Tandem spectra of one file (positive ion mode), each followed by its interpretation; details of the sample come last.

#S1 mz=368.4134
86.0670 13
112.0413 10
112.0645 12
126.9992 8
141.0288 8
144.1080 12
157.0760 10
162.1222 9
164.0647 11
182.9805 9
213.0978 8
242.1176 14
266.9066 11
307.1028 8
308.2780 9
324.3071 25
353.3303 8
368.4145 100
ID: Low-mass fragments fit 157.0760 C10H9N2+, 141.0288 C5H5N2O3+. Retention 7.2 min.

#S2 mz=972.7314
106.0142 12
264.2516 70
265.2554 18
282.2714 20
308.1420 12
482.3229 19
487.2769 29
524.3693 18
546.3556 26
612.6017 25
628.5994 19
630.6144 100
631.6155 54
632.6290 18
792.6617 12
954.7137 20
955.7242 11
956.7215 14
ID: C54H102NO13+; most likely C54H101NO13 as [M+H]+. No structure assigned. Retention 6.1 min.

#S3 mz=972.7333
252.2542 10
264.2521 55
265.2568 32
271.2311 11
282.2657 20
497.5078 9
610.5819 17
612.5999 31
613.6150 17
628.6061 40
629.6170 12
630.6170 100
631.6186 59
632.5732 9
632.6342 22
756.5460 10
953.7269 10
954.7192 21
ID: Probably Hex2Cer 42:2;O2, C54H101NO13, as [M+H]+. Retention 6.5 min.

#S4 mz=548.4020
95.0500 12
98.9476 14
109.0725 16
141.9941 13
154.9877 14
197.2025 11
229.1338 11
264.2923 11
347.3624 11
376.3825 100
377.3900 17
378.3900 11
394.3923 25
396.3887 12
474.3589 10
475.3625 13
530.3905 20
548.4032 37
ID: Mass differences fit H2O to 530.3905. Low-mass fragments fit 95.0500 C6H7O+. Retention 7.6 min.

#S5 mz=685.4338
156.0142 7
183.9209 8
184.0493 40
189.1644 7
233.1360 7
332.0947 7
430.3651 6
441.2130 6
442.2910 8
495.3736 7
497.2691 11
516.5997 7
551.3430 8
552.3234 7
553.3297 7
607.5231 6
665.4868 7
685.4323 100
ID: Tentative composition C42H63NaO4P+. This ion alone may not settle the call. Retention 6.7 min.

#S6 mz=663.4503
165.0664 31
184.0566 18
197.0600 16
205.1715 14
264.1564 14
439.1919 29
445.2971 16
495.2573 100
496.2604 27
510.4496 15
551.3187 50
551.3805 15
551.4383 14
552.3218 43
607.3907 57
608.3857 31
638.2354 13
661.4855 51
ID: Ion formula C42H64O4P+; adduct and structure open. A better scan would help confirm this. Much of the strong signal is not assigned to this ion. Retention 7.1 min.

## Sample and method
Sample origin: Homo sapiens
Acquired on: maXis
Sample metadata: method: C18 reversed-phase, positive ESI, maXis qTOF; material: sputum
Study: Cross Sectional CF Sputum Samples
